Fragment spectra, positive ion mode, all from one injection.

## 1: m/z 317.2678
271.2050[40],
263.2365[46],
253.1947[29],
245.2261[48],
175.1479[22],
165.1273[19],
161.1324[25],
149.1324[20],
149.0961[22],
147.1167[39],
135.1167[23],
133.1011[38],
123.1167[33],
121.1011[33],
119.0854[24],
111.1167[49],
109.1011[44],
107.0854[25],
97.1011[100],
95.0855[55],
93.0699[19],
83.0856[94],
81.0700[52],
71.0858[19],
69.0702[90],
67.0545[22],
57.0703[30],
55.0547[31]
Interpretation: Likely 9,10-Dihydroxystearic acid, CCCCCCCCC(O)C(O)CCCCCCCC(=O)O or a close isomer (C18H36O4, [M+H]+). Class: Fatty Acyls. Estimated probability 0.82. RT 4.7 min.
Peaks:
- m/z 55.0547 C4H7+
- m/z 57.0703 C4H9+
- m/z 67.0545 C5H7+
- m/z 69.0702 C5H9+
- m/z 71.0858 C5H11+
- m/z 81.0700 C6H9+
- m/z 83.0856 C6H11+
- m/z 93.0699 C7H9+
- m/z 95.0855 C7H11+
- m/z 97.1011 C7H13+
- m/z 107.0854 C8H11+
- m/z 109.1011 C8H13+
- m/z 111.1167 C8H15+
- m/z 119.0854 C9H11+
- m/z 121.1011 C9H13+
- m/z 123.1167 C9H15+
- m/z 133.1011 C10H13+
- m/z 135.1167 C10H15+
- m/z 147.1167 C11H15+
- m/z 149.0961 C10H13O+
- m/z 149.1324 C11H17+
- m/z 161.1324 C12H17+
- m/z 165.1273 C11H17O+
- m/z 245.2261 C18H29+ (H8O4 lost)
- m/z 263.2365 C18H31O+ (3 H2O lost)

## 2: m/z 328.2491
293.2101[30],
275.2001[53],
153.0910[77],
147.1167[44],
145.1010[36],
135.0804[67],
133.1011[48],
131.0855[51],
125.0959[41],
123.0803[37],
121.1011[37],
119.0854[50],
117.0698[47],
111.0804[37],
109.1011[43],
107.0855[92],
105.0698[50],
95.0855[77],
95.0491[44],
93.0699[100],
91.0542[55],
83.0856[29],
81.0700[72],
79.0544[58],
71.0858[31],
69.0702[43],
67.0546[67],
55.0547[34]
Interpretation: Ion formula probably C18H34NO4+. Estimated probability 0.74. RT 4.8 min.
Peaks:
- m/z 55.0547 C4H7+
- m/z 67.0546 C5H7+
- m/z 69.0702 C5H9+
- m/z 71.0858 C5H11+
- m/z 79.0544 C6H7+
- m/z 81.0700 C6H9+
- m/z 83.0856 C6H11+
- m/z 91.0542 C7H7+
- m/z 93.0699 C7H9+
- m/z 95.0491 C6H7O+
- m/z 95.0855 C7H11+
- m/z 105.0698 C8H9+
- m/z 107.0855 C8H11+
- m/z 109.1011 C8H13+
- m/z 111.0804 C7H11O+
- m/z 117.0698 C9H9+
- m/z 119.0854 C9H11+
- m/z 121.1011 C9H13+
- m/z 123.0803 C8H11O+
- m/z 125.0959 C8H13O+
- m/z 131.0855 C10H11+
- m/z 133.1011 C10H13+
- m/z 135.0804 C9H11O+
- m/z 145.1010 C11H13+
- m/z 147.1167 C11H15+
- m/z 153.0910 C9H13O2+
- m/z 275.2001 C18H27O2+ (2 H2O + NH3 lost)
- m/z 293.2101 C18H29O3+ (H2O + NH3 lost)

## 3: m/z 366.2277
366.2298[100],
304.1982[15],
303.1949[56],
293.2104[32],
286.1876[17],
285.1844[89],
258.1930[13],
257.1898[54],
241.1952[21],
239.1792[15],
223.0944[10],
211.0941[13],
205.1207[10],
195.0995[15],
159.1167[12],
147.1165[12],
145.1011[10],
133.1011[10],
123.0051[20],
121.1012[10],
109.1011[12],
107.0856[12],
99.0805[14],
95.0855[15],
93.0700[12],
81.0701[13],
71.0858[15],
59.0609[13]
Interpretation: Ion formula probably C20H32NO5+. Estimated probability 0.63. RT 4.8 min.
Peaks:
- m/z 71.0858 C5H11+
- m/z 81.0701 C6H9+
- m/z 93.0700 C7H9+
- m/z 95.0855 C7H11+
- m/z 99.0805 C6H11O+
- m/z 107.0856 C8H11+
- m/z 109.1011 C8H13+
- m/z 121.1012 C9H13+
- m/z 133.1011 C10H13+
- m/z 145.1011 C11H13+
- m/z 147.1165 C11H15+
- m/z 159.1167 C12H15+
- m/z 239.1792 C18H23+
- m/z 241.1952 C18H25+
- m/z 257.1898 C18H25O+
- m/z 285.1844 C19H25O2+ (CH7NO3 lost)
- m/z 293.2104 C18H29O3+ (C2H3NO2 lost)
- m/z 303.1949 C19H27O3+ (CH5NO2 lost)
- m/z 366.2298 C20H32NO5+ (precursor)

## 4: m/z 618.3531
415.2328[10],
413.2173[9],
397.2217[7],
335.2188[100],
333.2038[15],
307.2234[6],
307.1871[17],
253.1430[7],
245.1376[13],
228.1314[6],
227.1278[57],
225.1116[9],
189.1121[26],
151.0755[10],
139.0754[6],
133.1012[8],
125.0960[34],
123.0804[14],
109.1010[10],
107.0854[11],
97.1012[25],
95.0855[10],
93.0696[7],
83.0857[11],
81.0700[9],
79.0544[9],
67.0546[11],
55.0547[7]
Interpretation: Fragments with one fitting formula: 133.1012 C10H13+, 109.1010 C8H13+, 107.0854 C8H11+, 97.1012 C7H13+, 95.0855 C7H11+, 93.0696 C7H9+, 83.0857 C6H11+, 81.0700 C6H9+, 79.0544 C6H7+, 67.0546 C5H7+, 55.0547 C4H7+. No confident formula. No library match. RT 4.8 min.

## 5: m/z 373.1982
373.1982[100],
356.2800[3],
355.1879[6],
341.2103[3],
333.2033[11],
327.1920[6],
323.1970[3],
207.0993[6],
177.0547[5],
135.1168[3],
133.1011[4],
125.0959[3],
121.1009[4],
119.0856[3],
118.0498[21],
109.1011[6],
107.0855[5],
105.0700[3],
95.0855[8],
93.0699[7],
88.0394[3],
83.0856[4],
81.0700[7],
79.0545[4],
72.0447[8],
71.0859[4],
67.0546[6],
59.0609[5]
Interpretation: Ion formula probably C20H30NaO5+. Estimated probability 0.65. RT 4.8 min.
Peaks:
- m/z 67.0546 C5H7+
- m/z 71.0859 C5H11+
- m/z 79.0545 C6H7+
- m/z 81.0700 C6H9+
- m/z 83.0856 C6H11+
- m/z 93.0699 C7H9+
- m/z 95.0855 C7H11+
- m/z 105.0700 C8H9+
- m/z 107.0855 C8H11+
- m/z 109.1011 C8H13+
- m/z 119.0856 C9H11+
- m/z 121.1009 C9H13+
- m/z 125.0959 C8H13O+
- m/z 133.1011 C10H13+
- m/z 135.1168 C10H15+
- m/z 177.0547 C10H9O3+
- m/z 207.0993 C10H16NaO3+
- m/z 327.1920 C19H28NaO3+ (CH2O2 lost)
- m/z 355.1879 C20H28NaO4+ (H2O lost)
- m/z 373.1982 C20H30NaO5+ (precursor)

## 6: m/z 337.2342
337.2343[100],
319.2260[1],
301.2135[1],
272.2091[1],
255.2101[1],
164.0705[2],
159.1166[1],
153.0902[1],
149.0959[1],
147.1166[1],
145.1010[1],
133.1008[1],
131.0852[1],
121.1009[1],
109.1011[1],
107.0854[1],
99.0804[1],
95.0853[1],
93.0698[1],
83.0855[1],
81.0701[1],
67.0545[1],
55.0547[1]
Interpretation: C18H34NaO4+; most likely C18H34O4 as [M+Na]+. No structure assigned. A better scan would help confirm this. Estimated probability 0.80. RT 4.8 min.
Peaks:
- m/z 55.0547 C4H7+
- m/z 67.0545 C5H7+
- m/z 81.0701 C6H9+
- m/z 83.0855 C6H11+
- m/z 93.0698 C7H9+
- m/z 95.0853 C7H11+
- m/z 99.0804 C6H11O+
- m/z 107.0854 C8H11+
- m/z 109.1011 C8H13+
- m/z 121.1009 C9H13+
- m/z 131.0852 C10H11+
- m/z 133.1008 C10H13+
- m/z 145.1010 C11H13+
- m/z 147.1166 C11H15+
- m/z 149.0959 C10H13O+
- m/z 153.0902 C9H13O2+
- m/z 159.1166 C12H15+
- m/z 319.2260 C18H32NaO3+ (H2O lost)
- m/z 337.2343 C18H34NaO4+ (precursor)

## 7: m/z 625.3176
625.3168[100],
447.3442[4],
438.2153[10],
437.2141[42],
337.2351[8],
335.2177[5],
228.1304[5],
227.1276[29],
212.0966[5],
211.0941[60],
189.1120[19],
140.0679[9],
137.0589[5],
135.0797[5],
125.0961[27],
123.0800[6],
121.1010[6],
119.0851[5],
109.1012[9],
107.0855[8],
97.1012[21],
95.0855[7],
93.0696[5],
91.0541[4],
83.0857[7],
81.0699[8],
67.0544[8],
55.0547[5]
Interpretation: Ion formula probably C30H50NaO12+. RT 4.8 min.
Peaks:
- m/z 55.0547 C4H7+
- m/z 67.0544 C5H7+
- m/z 81.0699 C6H9+
- m/z 83.0857 C6H11+
- m/z 91.0541 C7H7+
- m/z 93.0696 C7H9+
- m/z 95.0855 C7H11+
- m/z 97.1012 C7H13+
- m/z 107.0855 C8H11+
- m/z 109.1012 C8H13+
- m/z 119.0851 C9H11+
- m/z 121.1010 C9H13+
- m/z 123.0800 C8H11O+
- m/z 125.0961 C8H13O+
- m/z 135.0797 C9H11O+
- m/z 189.1120 C9H17O4+
- m/z 211.0941 C9H16NaO4+
- m/z 227.1276 C12H19O4+
- m/z 335.2177 C18H32NaO4+
- m/z 625.3168 C30H50NaO12+ (precursor)

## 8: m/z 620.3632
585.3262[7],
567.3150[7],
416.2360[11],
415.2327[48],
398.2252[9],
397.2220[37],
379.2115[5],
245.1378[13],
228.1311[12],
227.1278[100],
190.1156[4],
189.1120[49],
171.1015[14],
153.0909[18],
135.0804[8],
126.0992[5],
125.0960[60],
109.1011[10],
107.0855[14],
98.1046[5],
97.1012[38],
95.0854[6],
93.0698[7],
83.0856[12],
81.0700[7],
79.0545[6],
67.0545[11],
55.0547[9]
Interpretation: Ion formula probably C30H54NO12+. RT 4.8 min.
Peaks:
- m/z 55.0547 C4H7+
- m/z 67.0545 C5H7+
- m/z 79.0545 C6H7+
- m/z 81.0700 C6H9+
- m/z 83.0856 C6H11+
- m/z 93.0698 C7H9+
- m/z 95.0854 C7H11+
- m/z 97.1012 C7H13+
- m/z 107.0855 C8H11+
- m/z 109.1011 C8H13+
- m/z 125.0960 C8H13O+
- m/z 135.0804 C9H11O+
- m/z 153.0909 C9H13O2+
- m/z 171.1015 C9H15O3+
- m/z 189.1120 C9H17O4+
- m/z 227.1278 C12H19O4+
- m/z 245.1378 C12H21O5+
- m/z 397.2220 C21H33O7+
- m/z 415.2327 C21H35O8+
- m/z 567.3150 C30H47O10+ (2 H2O + NH3 lost)
- m/z 585.3262 C30H49O11+ (H2O + NH3 lost)

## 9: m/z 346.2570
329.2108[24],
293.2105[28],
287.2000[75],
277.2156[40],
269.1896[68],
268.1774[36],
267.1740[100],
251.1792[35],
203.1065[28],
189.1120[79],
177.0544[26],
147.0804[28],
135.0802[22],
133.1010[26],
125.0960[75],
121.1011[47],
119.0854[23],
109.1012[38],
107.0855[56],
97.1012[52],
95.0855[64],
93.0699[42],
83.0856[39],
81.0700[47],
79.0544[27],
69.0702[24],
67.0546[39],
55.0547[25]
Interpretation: C18H36NO5+; most likely C18H32O5 as [M+NH4]+. No structure assigned. A better scan would help confirm this. Estimated probability 0.72. RT 4.8 min.
Peaks:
- m/z 55.0547 C4H7+
- m/z 67.0546 C5H7+
- m/z 69.0702 C5H9+
- m/z 79.0544 C6H7+
- m/z 81.0700 C6H9+
- m/z 83.0856 C6H11+
- m/z 93.0699 C7H9+
- m/z 95.0855 C7H11+
- m/z 97.1012 C7H13+
- m/z 107.0855 C8H11+
- m/z 109.1012 C8H13+
- m/z 119.0854 C9H11+
- m/z 121.1011 C9H13+
- m/z 125.0960 C8H13O+
- m/z 133.1010 C10H13+
- m/z 135.0802 C9H11O+
- m/z 147.0804 C10H11O+
- m/z 189.1120 C9H17O4+
- m/z 293.2105 C18H29O3+ (2 H2O + NH3 lost)

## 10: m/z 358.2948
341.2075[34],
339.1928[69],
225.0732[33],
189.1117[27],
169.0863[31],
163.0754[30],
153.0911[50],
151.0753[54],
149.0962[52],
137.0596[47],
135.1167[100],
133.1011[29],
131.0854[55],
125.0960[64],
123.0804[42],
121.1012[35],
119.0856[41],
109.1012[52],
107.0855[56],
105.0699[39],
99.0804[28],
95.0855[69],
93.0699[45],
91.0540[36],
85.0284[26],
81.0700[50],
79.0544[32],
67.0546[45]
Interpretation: Composition C20H40NO4+; not identified further. Class: Fatty Acyls. A better scan would help confirm this. Estimated probability 0.95. RT 4.9 min.
Peaks:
- m/z 67.0546 C5H7+
- m/z 79.0544 C6H7+
- m/z 81.0700 C6H9+
- m/z 85.0284 C4H5O2+
- m/z 91.0540 C7H7+
- m/z 93.0699 C7H9+
- m/z 95.0855 C7H11+
- m/z 99.0804 C6H11O+
- m/z 105.0699 C8H9+
- m/z 107.0855 C8H11+
- m/z 109.1012 C8H13+
- m/z 119.0856 C9H11+
- m/z 121.1012 C9H13+
- m/z 123.0804 C8H11O+
- m/z 125.0960 C8H13O+
- m/z 131.0854 C10H11+
- m/z 133.1011 C10H13+
- m/z 135.1167 C10H15+
- m/z 149.0962 C10H13O+
- m/z 151.0753 C9H11O2+
- m/z 153.0911 C9H13O2+
- m/z 163.0754 C10H11O2+
- m/z 169.0863 C9H13O3+
- m/z 189.1117 C9H17O4+

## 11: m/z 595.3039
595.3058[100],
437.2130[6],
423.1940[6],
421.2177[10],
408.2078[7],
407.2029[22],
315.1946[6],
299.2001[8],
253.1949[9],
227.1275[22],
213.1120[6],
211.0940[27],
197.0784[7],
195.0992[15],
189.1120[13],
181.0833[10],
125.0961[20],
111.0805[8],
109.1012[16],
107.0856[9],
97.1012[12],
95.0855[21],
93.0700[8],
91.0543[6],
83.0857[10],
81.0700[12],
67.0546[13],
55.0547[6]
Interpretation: Fragments with one fitting formula: 109.1012 C8H13+, 107.0856 C8H11+, 97.1012 C7H13+, 95.0855 C7H11+, 93.0700 C7H9+, 91.0543 C7H7+, 83.0857 C6H11+, 81.0700 C6H9+, 67.0546 C5H7+, 55.0547 C4H7+. Possible markers: 91.0543 (benzyl or tropylium). No confident formula. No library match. RT 4.9 min.

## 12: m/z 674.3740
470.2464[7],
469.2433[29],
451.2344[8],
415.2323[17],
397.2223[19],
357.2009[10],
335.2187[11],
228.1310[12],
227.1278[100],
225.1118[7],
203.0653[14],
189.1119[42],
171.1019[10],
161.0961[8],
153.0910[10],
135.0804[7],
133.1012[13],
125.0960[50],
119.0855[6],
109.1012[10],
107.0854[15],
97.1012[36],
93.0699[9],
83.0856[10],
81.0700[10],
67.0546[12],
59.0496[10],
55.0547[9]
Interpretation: Fragments with one fitting formula: 171.1019 C9H15O3+, 133.1012 C10H13+, 119.0855 C9H11+, 109.1012 C8H13+, 107.0854 C8H11+, 97.1012 C7H13+, 93.0699 C7H9+, 83.0856 C6H11+, 81.0700 C6H9+, 67.0546 C5H7+, 59.0496 C3H7O+, 55.0547 C4H7+. No confident formula. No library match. RT 4.9 min.

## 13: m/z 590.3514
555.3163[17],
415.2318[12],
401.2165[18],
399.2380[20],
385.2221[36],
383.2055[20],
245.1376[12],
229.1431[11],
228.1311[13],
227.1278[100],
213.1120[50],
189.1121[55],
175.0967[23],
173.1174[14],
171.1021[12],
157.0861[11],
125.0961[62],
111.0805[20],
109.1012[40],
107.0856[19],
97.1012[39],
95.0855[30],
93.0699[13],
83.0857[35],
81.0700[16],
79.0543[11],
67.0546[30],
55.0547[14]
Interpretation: Neutral losses: H2O + NH3 to 555.3163. Fragments with one fitting formula: 171.1021 C9H15O3+, 157.0861 C8H13O3+, 109.1012 C8H13+, 107.0856 C8H11+, 97.1012 C7H13+, 95.0855 C7H11+, 93.0699 C7H9+, 83.0857 C6H11+, 81.0700 C6H9+, 79.0543 C6H7+, 67.0546 C5H7+, 55.0547 C4H7+. Tentative formulas, best first: C29H52NO11+ (100% of fragment height). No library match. RT 4.9 min.

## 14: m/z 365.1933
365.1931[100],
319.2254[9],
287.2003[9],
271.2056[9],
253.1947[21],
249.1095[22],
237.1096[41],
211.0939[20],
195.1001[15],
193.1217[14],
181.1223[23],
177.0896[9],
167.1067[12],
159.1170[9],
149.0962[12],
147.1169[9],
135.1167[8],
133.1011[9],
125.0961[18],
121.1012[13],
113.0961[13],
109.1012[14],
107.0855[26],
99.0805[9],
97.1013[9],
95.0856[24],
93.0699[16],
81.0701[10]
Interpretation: Ion formula probably C18H30NaO6+. A better scan would help confirm this. Estimated probability 0.78. RT 4.9 min.
Peaks:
- m/z 81.0701 C6H9+
- m/z 93.0699 C7H9+
- m/z 95.0856 C7H11+
- m/z 97.1013 C7H13+
- m/z 99.0805 C6H11O+
- m/z 107.0855 C8H11+
- m/z 109.1012 C8H13+
- m/z 113.0961 C7H13O+
- m/z 121.1012 C9H13+
- m/z 125.0961 C8H13O+
- m/z 133.1011 C10H13+
- m/z 135.1167 C10H15+
- m/z 147.1169 C11H15+
- m/z 149.0962 C10H13O+
- m/z 159.1170 C12H15+
- m/z 167.1067 C10H15O2+
- m/z 177.0896 C9H14NaO2+
- m/z 181.1223 C11H17O2+
- m/z 193.1217 C12H17O2+
- m/z 195.1001 C9H16NaO3+
- m/z 211.0939 C9H16NaO4+
- m/z 237.1096 C11H18NaO4+
- m/z 249.1095 C12H18NaO4+
- m/z 365.1931 C18H30NaO6+ (precursor)

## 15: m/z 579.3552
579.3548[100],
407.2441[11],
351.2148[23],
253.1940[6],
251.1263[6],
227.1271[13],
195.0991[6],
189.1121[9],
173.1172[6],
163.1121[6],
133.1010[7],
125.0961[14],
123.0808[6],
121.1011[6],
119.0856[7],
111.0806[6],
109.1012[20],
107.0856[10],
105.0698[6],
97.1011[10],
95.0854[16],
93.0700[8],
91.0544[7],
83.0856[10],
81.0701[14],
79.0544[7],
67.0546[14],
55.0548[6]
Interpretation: Fragments with one fitting formula: 163.1121 C11H15O+, 133.1010 C10H13+, 123.0808 C8H11O+, 121.1011 C9H13+, 119.0856 C9H11+, 111.0806 C7H11O+, 109.1012 C8H13+, 107.0856 C8H11+, 105.0698 C8H9+, 97.1011 C7H13+, 95.0854 C7H11+, 93.0700 C7H9+, 91.0544 C7H7+, 83.0856 C6H11+, 81.0701 C6H9+, 79.0544 C6H7+, 67.0546 C5H7+, 55.0548 C4H7+. Possible markers: 91.0544 (benzyl or tropylium). Tentative formulas, best first: C32H51O9+ (100% of fragment height). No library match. RT 4.9 min.

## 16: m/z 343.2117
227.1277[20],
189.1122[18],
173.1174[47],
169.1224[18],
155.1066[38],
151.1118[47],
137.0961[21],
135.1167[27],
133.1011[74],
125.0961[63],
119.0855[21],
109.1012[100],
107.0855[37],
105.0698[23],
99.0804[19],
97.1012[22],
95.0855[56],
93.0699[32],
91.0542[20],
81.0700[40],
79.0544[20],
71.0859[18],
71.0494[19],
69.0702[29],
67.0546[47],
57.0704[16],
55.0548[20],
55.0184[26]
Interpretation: C18H31O6+; most likely C18H30O6 as [M+H]+. No structure assigned. Estimated probability 0.90. RT 5.0 min.
Peaks:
- m/z 55.0184 C3H3O+
- m/z 55.0548 C4H7+
- m/z 57.0704 C4H9+
- m/z 67.0546 C5H7+
- m/z 69.0702 C5H9+
- m/z 71.0494 C4H7O+
- m/z 71.0859 C5H11+
- m/z 79.0544 C6H7+
- m/z 81.0700 C6H9+
- m/z 91.0542 C7H7+
- m/z 93.0699 C7H9+
- m/z 95.0855 C7H11+
- m/z 97.1012 C7H13+
- m/z 99.0804 C6H11O+
- m/z 105.0698 C8H9+
- m/z 107.0855 C8H11+
- m/z 109.1012 C8H13+
- m/z 119.0855 C9H11+
- m/z 125.0961 C8H13O+
- m/z 133.1011 C10H13+
- m/z 135.1167 C10H15+
- m/z 137.0961 C9H13O+
- m/z 151.1118 C10H15O+
- m/z 155.1066 C9H15O2+
- m/z 169.1224 C10H17O2+
- m/z 173.1174 C9H17O3+
- m/z 189.1122 C9H17O4+
- m/z 227.1277 C12H19O4+

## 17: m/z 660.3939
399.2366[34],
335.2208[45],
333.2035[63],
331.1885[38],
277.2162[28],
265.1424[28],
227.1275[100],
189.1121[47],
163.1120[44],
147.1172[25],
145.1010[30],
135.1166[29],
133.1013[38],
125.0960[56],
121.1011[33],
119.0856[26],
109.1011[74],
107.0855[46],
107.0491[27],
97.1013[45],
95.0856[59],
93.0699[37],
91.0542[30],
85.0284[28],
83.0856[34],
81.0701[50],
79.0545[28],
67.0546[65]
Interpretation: Ion formula probably C33H58NO12+. A better scan would help confirm this. Estimated probability 0.67. RT 5.0 min.
Peaks:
- m/z 67.0546 C5H7+
- m/z 79.0545 C6H7+
- m/z 81.0701 C6H9+
- m/z 83.0856 C6H11+
- m/z 85.0284 C4H5O2+
- m/z 91.0542 C7H7+
- m/z 93.0699 C7H9+
- m/z 95.0856 C7H11+
- m/z 97.1013 C7H13+
- m/z 107.0491 C7H7O+
- m/z 107.0855 C8H11+
- m/z 109.1011 C8H13+
- m/z 119.0856 C9H11+
- m/z 121.1011 C9H13+
- m/z 125.0960 C8H13O+
- m/z 133.1013 C10H13+
- m/z 135.1166 C10H15+
- m/z 145.1010 C11H13+
- m/z 147.1172 C11H15+
- m/z 163.1120 C11H15O+
- m/z 189.1121 C9H17O4+
- m/z 227.1275 C12H19O4+
- m/z 265.1424 C15H21O4+
- m/z 277.2162 C18H29O2+
- m/z 331.1885 C20H27O4+
- m/z 335.2208 C20H31O4+
- m/z 399.2366 C21H35O7+

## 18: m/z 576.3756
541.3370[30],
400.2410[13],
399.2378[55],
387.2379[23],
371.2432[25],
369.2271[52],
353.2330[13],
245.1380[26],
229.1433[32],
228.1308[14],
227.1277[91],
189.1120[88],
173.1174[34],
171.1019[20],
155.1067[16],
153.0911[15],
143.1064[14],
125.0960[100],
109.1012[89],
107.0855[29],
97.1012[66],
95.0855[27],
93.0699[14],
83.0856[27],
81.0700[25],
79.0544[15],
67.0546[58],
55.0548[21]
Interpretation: Ion formula probably C29H54NO10+. RT 5.0 min.
Peaks:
- m/z 55.0548 C4H7+
- m/z 67.0546 C5H7+
- m/z 79.0544 C6H7+
- m/z 81.0700 C6H9+
- m/z 83.0856 C6H11+
- m/z 93.0699 C7H9+
- m/z 95.0855 C7H11+
- m/z 97.1012 C7H13+
- m/z 107.0855 C8H11+
- m/z 109.1012 C8H13+
- m/z 125.0960 C8H13O+
- m/z 143.1064 C8H15O2+
- m/z 153.0911 C9H13O2+
- m/z 155.1067 C9H15O2+
- m/z 171.1019 C9H15O3+
- m/z 173.1174 C9H17O3+
- m/z 189.1120 C9H17O4+
- m/z 227.1277 C12H19O4+
- m/z 229.1433 C12H21O4+
- m/z 245.1380 C12H21O5+
- m/z 353.2330 C20H33O5+
- m/z 369.2271 C20H33O6+
- m/z 371.2432 C20H35O6+
- m/z 387.2379 C20H35O7+
- m/z 399.2378 C21H35O7+
- m/z 541.3370 C29H49O9+ (H2O + NH3 lost)

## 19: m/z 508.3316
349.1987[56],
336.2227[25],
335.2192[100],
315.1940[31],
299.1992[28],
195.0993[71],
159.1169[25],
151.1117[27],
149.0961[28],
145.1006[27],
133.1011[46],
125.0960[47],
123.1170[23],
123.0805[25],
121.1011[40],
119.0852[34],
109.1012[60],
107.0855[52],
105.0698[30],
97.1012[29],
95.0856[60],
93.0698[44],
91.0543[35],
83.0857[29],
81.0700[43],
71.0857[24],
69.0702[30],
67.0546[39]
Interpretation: Fragments with one fitting formula: 159.1169 C12H15+, 145.1006 C11H13+, 133.1011 C10H13+, 123.1170 C9H15+, 121.1011 C9H13+, 119.0852 C9H11+, 109.1012 C8H13+, 107.0855 C8H11+, 105.0698 C8H9+, 97.1012 C7H13+, 95.0856 C7H11+, 93.0698 C7H9+, 91.0543 C7H7+, 83.0857 C6H11+, 81.0700 C6H9+, 71.0857 C5H11+, 69.0702 C5H9+, 67.0546 C5H7+. Possible markers: 91.0543 (benzyl or tropylium). No confident formula. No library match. RT 5.0 min.

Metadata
Sample origin: Mus musculus
MS platform: Q Exactive
Study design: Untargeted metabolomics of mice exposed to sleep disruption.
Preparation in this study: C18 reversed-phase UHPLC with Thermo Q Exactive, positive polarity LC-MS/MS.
Treatment: sleep disruption (group not specified)
Strain: C57BL/6N
Method: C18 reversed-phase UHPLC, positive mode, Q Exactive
Title: ONR MouseStudy
Tags: Sleep disruption
